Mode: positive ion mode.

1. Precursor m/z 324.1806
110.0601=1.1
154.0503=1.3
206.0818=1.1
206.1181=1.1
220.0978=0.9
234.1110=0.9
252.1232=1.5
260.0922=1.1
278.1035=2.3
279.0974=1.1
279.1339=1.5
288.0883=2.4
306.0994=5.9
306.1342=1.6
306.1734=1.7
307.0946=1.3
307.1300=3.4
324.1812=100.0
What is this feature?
Fragments: 252.1232 C13H18NO4+, 206.1181 C12H16NO2+, 154.0503 C7H8NO3+, 110.0601 C6H8NO+. Tentative composition C17H26NO5+. Eluted at 1.7 min.

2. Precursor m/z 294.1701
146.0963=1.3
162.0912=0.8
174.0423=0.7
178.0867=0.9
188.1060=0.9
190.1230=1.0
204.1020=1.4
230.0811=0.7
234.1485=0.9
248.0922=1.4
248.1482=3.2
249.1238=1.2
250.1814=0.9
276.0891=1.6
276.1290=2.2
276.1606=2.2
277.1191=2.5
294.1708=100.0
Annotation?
Losses from the precursor: H2O to 276.1606, CO2 to 250.1814, C2H4O2 to 234.1485. Main product ions: 276.1606 C16H22NO3+, 204.1020 C12H14NO2+, 146.0963 C10H12N+. Tentative composition C16H24NO4+. Eluted at 1.7 min.

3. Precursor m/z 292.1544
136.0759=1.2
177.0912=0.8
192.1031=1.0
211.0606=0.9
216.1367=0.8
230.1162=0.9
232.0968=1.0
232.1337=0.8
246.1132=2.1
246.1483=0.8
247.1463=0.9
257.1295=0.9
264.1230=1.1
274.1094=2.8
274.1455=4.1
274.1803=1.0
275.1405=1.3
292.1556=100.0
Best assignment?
Losses from the precursor: C2H4 to 264.1230, CH2O2 to 246.1483, C2H6O to 246.1132, C2H4O2 to 232.1337. Fragment formulas: 264.1230 C14H18NO4+, 246.1132 C14H16NO3+, 136.0759 C8H10NO+. Ion formula C16H22NO4+; adduct and structure open. Eluted at 1.8 min.

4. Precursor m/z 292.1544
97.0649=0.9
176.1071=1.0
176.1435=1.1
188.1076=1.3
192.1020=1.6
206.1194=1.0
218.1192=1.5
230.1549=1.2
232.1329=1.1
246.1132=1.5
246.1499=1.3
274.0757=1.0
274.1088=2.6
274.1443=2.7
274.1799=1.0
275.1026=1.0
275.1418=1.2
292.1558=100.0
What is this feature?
Losses from the precursor: H2O to 274.1443, CH2O2 to 246.1499, C2H6O to 246.1132, C2H4O2 to 232.1329. Peaks explained: 274.1443 C16H20NO3+, 246.1499 C15H20NO2+, 246.1132 C14H16NO3+, 230.1549 C15H20NO+, 192.1020 C11H14NO2+, 188.1076 C12H14NO+. C16H22NO4+; most likely C16H21NO4 as [M+H]+. No structure assigned. (p = 0.79). Eluted at 1.9 min.

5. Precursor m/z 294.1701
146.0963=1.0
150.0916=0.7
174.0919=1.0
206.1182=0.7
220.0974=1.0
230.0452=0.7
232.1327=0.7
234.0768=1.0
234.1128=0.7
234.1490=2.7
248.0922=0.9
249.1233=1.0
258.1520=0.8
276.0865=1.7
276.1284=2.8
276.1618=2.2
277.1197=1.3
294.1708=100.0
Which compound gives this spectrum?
Losses from the precursor: C2H4O2 to 234.1490. Main product ions: 234.1490 C14H20NO2+, 220.0974 C12H14NO3+, 174.0919 C11H12NO+, 146.0963 C10H12N+. Tentative composition C16H24NO4+. Eluted at 1.9 min.

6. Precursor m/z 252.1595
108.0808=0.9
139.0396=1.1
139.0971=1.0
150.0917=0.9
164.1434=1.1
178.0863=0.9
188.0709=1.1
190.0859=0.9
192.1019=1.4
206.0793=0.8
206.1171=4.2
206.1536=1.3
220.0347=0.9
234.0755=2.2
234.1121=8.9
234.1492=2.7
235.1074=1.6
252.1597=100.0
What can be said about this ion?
Losses from the precursor: H2O to 234.1492, CH2O2 to 206.1536, C2H6O to 206.1171. Ion formula C14H22NO3+; adduct and structure open. A better scan would help confirm this. Eluted at 1.8 min.

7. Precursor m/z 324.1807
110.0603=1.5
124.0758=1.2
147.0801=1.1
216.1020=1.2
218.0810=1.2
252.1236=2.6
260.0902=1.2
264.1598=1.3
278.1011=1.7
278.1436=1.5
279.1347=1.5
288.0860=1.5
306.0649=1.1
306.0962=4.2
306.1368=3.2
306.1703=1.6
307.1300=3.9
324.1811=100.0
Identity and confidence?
Losses from the precursor: H2O to 306.1703, C2H4O2 to 264.1598. Tentative composition C17H26NO5+. A better scan would help confirm this. Eluted at 1.9 min.

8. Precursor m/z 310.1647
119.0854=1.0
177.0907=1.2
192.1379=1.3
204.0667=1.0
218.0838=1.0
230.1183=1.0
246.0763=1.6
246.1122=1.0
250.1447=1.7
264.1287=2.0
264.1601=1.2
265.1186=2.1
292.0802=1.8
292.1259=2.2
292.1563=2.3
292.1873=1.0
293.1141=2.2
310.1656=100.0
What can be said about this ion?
Losses from the precursor: CH2O2 to 264.1601, C2H4O2 to 250.1447. Tentative composition C16H24NO5+. A better scan would help confirm this. Eluted at 1.7 min.

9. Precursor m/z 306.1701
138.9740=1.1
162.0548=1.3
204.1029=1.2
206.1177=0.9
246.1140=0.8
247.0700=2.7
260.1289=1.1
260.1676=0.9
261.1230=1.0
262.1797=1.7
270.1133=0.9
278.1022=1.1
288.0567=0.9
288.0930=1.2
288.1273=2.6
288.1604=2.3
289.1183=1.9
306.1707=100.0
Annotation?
Losses from the precursor: H2O to 288.1604, CO2 to 262.1797, C2H6O to 260.1289. Main product ions: 288.1604 C17H22NO3+, 262.1797 C16H24NO2+, 260.1289 C15H18NO3+, 206.1177 C12H16NO2+, 204.1029 C12H14NO2+, 162.0548 C9H8NO2+. Tentative composition C17H24NO4+. Eluted at 1.9 min.

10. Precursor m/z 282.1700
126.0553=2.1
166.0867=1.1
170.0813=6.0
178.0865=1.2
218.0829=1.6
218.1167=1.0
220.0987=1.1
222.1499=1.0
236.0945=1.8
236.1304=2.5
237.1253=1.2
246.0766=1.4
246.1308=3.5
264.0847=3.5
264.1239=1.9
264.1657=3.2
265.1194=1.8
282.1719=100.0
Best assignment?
Losses from the precursor: C2H4O2 to 222.1499. Ion formula C15H24NO4+; adduct and structure open. A better scan would help confirm this. Eluted at 1.9 min.

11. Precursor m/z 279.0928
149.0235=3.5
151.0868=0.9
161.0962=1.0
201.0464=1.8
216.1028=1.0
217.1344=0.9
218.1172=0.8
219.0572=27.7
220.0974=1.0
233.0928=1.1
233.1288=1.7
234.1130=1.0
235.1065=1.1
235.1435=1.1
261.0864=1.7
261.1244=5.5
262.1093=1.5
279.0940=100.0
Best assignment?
Tentative composition C18H16OP+. Eluted at 1.9 min.

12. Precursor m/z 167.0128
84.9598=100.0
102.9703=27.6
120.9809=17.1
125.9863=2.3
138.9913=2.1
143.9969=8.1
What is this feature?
Likely inorganic or metal-containing ion. (p = 0.80). Eluted at 1.7 min.

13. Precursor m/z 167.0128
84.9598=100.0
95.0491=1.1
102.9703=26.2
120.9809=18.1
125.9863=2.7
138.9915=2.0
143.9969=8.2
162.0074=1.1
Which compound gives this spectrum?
Likely inorganic or metal-containing ion. (p = 0.80). Eluted at 1.9 min.

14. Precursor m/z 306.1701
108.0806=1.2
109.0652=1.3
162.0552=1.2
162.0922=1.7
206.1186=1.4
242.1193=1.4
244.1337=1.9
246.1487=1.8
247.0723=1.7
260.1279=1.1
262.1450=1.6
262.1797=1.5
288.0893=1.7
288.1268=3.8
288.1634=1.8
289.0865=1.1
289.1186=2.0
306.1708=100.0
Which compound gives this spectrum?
Losses from the precursor: CO2 to 262.1797, C2H6O to 260.1279, C2H4O2 to 246.1487. Assigned ions: 262.1450 C15H20NO3+, 246.1487 C15H20NO2+, 244.1337 C15H18NO2+, 162.0922 C10H12NO+. Tentative composition C17H24NO4+. (p = 0.62). Eluted at 1.9 min.

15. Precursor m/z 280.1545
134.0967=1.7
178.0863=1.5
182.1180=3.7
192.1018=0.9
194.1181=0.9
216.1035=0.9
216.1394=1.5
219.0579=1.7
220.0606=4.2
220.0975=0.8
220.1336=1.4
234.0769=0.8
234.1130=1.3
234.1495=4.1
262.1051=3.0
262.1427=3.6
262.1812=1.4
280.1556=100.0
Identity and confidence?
Losses from the precursor: CH2O2 to 234.1495, C2H4O2 to 220.1336, CH2O2 + H2O to 216.1394, C6H10O4 to 134.0967. Main product ions: 234.1495 C14H20NO2+, 182.1180 C10H16NO2+, 134.0967 C9H12N+. Ion formula C15H22NO4+; adduct and structure open. (p = 0.98). Eluted at 1.9 min.

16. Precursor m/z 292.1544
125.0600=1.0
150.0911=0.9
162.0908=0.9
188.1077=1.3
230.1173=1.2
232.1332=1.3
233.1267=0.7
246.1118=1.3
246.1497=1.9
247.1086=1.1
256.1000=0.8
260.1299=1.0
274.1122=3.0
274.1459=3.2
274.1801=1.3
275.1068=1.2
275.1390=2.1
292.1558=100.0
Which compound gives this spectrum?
Losses from the precursor: CH2O2 to 246.1497, C2H6O to 246.1118, C2H4O2 to 232.1332. Main product ions: 246.1497 C15H20NO2+, 246.1118 C14H16NO3+. C16H22NO4+; most likely C16H21NO4 as [M+H]+. No structure assigned. Eluted at 2.0 min.

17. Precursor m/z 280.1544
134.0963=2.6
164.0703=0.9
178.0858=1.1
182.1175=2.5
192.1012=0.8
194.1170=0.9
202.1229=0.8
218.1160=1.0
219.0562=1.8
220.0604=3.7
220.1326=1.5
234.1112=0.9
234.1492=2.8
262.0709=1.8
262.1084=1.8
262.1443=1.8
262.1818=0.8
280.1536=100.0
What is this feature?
Losses from the precursor: H2O to 262.1443, CH2O2 to 234.1492, C2H4O2 to 220.1326, C6H10O4 to 134.0963. Assigned ions: 262.1443 C15H20NO3+, 234.1492 C14H20NO2+, 182.1175 C10H16NO2+, 134.0963 C9H12N+. Tentative composition C15H22NO4+. (p = 0.58). Eluted at 1.8 min.

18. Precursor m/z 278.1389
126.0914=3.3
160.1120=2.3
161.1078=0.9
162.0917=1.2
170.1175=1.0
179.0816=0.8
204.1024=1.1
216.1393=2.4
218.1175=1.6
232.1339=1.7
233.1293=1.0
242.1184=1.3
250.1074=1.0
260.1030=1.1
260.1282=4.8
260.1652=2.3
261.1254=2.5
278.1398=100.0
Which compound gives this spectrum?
Losses from the precursor: H2O to 260.1282, 2 H2O to 242.1184, CH2O2 to 232.1339, C2H4O2 to 218.1175. C15H20NO4+; most likely C15H19NO4 as [M+H]+. No structure assigned. (p = 0.84). Eluted at 1.9 min.

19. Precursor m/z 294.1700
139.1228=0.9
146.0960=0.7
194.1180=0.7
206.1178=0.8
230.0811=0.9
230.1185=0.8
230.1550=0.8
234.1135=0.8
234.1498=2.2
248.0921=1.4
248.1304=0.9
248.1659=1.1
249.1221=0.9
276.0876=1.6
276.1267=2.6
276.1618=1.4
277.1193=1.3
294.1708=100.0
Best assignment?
Losses from the precursor: C2H4O2 to 234.1498, CH2O2 + H2O to 230.1550. Ion formula C16H24NO4+; adduct and structure open. A better scan would help confirm this. Eluted at 2.0 min.

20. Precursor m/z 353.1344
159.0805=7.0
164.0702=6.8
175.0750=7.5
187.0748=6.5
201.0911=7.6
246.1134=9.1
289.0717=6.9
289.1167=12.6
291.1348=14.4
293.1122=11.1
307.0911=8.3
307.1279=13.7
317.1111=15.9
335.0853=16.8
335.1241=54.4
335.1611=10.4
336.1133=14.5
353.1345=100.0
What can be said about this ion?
Losses from the precursor: H2O to 335.1241. Tentative composition C16H21N2O7+. (p = 0.75). Eluted at 1.9 min.

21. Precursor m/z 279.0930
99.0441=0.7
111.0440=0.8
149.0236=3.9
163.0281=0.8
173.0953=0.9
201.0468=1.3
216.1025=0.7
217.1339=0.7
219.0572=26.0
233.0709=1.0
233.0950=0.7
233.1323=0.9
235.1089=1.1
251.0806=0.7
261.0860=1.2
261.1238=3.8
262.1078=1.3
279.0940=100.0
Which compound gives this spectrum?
Tentative composition C18H16OP+. Eluted at 1.7 min.

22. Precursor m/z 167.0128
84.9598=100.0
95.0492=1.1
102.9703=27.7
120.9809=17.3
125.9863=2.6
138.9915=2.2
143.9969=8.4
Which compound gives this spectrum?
Likely inorganic or metal-containing ion. (p = 0.80). Eluted at 1.8 min.

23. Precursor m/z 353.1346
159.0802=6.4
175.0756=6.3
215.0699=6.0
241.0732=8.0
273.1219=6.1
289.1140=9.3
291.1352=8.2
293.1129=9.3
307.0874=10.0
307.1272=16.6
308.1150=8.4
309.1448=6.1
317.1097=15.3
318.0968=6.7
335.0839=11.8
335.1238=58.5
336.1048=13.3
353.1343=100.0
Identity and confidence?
Losses from the precursor: H2O to 335.1238, H2O + NH3 to 318.0968, CO2 to 309.1448, C2H4O2 to 293.1129. Fragment formulas: 335.1238 C16H19N2O6+, 293.1129 C14H17N2O5+. Tentative composition C16H21N2O7+. (p = 0.60). Eluted at 2.0 min.

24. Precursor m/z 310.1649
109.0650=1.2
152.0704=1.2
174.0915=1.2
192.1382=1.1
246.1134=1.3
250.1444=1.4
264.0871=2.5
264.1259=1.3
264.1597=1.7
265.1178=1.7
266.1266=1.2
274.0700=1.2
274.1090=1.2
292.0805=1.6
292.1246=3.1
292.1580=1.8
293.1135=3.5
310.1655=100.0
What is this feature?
Losses from the precursor: CH2O2 to 264.1597, C2H4O2 to 250.1444. Tentative composition C16H24NO5+. A better scan would help confirm this. Eluted at 1.8 min.

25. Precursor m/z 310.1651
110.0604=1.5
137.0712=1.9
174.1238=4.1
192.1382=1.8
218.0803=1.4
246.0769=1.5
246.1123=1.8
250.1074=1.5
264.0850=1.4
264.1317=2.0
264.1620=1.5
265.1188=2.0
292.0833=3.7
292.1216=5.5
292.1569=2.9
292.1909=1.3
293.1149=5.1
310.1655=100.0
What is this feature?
Fragments: 250.1074 C13H16NO4+, 246.1123 C14H16NO3+, 192.1382 C12H18NO+, 110.0604 C6H8NO+. Tentative composition C16H24NO5+. Eluted at 2.0 min.

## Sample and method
Source given for the study: environmental samples
Mass spectrometer: Q Exactive
Study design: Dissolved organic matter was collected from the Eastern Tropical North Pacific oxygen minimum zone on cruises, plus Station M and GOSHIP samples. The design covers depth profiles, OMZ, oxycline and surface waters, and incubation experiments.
Extract: solid phase extraction (PPL), methanol
Material: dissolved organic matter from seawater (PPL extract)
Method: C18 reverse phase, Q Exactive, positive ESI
Dataset: Lab ETNP 2017 and 2018
Tags: DOM, marine metabolomes
